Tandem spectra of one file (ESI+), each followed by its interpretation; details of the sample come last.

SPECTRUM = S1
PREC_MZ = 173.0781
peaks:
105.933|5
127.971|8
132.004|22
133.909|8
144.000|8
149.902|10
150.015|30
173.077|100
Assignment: Ion formula probably C6H14NaO4+. RT = 138 s

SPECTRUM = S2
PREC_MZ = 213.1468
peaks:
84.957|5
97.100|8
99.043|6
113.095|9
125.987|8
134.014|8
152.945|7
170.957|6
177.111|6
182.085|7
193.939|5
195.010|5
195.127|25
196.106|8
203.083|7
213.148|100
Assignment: Ion formula probably C12H21O3+. A better scan would help confirm this. RT = 200 s

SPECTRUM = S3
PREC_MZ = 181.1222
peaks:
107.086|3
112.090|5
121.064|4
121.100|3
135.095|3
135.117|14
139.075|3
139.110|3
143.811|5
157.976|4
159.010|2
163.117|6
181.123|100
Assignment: C11H17O2+; most likely C11H16O2 as [M+H]+. No structure assigned. RT = 216 s

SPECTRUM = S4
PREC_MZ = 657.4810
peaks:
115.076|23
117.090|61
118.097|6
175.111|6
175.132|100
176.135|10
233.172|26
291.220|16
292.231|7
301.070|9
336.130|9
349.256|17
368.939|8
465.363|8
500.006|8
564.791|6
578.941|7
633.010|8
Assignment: [M+H]+ of C33H68O12; a weak lead is PPG (11), CC(O)COC(C)COC(C)COC(C)COC(C)COC(C)COC(C)COC(C)COC(C)COC(C)COC(C)CO or something close to it. This spectrum alone may not be enough to confirm it. (p = 0.51). RT = 285 s.
Structure candidates for C33H68O12 [M+H]+, most likely first: PPG (11), CC(O)COC(C)COC(C)COC(C)COC(C)COC(C)COC(C)COC(C)COC(C)COC(C)COC(C)CO, p=0.45; none of these, p=0.55
Peaks: 115.076 C6H11O2+; 175.111 C12H15O+; 175.132 C9H19O3+; 349.256 C18H37O6+

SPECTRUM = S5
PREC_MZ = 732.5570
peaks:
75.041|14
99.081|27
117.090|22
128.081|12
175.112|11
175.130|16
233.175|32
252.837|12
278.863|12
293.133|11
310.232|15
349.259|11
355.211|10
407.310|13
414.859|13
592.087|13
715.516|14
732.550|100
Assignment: By mass alone: 128.081 C5H10N3O+, 99.081 C6H11O+. RT = 303 s

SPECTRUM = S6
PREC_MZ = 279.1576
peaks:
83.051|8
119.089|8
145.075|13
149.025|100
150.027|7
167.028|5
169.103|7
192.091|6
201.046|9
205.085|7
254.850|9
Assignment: [M+H]+ of C16H22O4; a weak lead is Dibutyl phthalate, CCCCOC(=O)c1ccccc1C(=O)OCCCC or something close to it. Much of the strong signal is not assigned to this ion. RT = 342 s

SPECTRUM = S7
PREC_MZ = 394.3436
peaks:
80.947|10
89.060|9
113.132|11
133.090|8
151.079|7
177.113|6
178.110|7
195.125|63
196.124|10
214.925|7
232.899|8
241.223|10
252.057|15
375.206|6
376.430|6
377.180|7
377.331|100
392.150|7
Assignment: By mass alone: 113.132 C8H17+, 89.060 C4H9O2+. RT = 374 s

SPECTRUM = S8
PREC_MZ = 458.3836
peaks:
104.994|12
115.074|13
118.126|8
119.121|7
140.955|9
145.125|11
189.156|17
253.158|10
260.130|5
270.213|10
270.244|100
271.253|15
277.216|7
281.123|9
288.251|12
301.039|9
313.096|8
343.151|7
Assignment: Ion formula probably C26H52NO5+. (p = 0.81). RT = 380 s.
Peaks: 270.244 C16H32NO2+; 288.251 C16H34NO3+

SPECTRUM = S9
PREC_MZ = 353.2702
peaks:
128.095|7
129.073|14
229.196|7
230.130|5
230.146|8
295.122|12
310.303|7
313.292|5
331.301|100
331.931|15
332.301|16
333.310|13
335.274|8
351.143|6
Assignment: Ion formula probably C21H37O4+. A better scan would help confirm this. Much of the strong signal is not assigned to this ion. RT = 400 s

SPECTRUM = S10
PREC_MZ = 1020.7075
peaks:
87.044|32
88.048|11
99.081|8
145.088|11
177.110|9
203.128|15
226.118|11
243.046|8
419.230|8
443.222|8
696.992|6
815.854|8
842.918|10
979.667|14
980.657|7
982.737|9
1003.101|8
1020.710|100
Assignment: By mass alone: 99.081 C6H11O+, 87.044 C4H7O2+. RT = 420 s

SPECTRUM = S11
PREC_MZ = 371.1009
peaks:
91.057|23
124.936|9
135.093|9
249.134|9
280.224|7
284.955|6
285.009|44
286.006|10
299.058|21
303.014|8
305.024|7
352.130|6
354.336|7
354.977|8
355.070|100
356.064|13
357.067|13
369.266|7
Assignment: Reads as siloxane background ion. (p = 0.95). RT = 426 s

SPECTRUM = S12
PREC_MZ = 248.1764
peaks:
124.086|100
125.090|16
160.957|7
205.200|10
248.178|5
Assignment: Ion formula probably C14H22N3O+. (p = 0.60). RT = 446 s.
Peaks: 124.086 C6H10N3+

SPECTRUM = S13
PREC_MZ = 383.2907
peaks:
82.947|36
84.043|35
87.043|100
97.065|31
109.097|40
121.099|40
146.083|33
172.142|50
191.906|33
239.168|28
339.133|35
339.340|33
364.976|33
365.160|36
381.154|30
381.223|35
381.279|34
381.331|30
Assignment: By mass alone: 97.065 C6H9O+, 87.043 C4H7O2+. RT = 559 s

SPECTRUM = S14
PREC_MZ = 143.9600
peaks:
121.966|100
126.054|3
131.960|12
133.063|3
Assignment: Reads as inorganic or metal-containing ion. (p = 0.80). RT = 570 s

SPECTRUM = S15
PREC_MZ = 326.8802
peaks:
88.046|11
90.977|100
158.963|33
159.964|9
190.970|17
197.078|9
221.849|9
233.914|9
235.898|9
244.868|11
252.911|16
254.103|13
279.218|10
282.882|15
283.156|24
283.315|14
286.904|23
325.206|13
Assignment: Reads as inorganic or metal-containing ion. A better scan would help confirm this. (p = 0.76). RT = 585 s

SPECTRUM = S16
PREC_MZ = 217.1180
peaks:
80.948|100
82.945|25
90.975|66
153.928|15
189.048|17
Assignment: Ion formula probably C9H17N2O4+. RT = 585 s

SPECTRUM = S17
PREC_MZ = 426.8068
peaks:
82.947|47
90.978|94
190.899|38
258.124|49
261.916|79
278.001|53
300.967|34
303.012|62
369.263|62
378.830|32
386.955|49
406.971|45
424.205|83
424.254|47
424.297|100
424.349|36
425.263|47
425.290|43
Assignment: Ion formula probably C9H6Cl6NaO3S+. RT = 588 s

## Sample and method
Instrument: maXis
Study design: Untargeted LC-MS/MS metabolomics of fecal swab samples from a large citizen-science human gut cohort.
Run type: blank
Project: AmericanGut3K dataset
MassIVE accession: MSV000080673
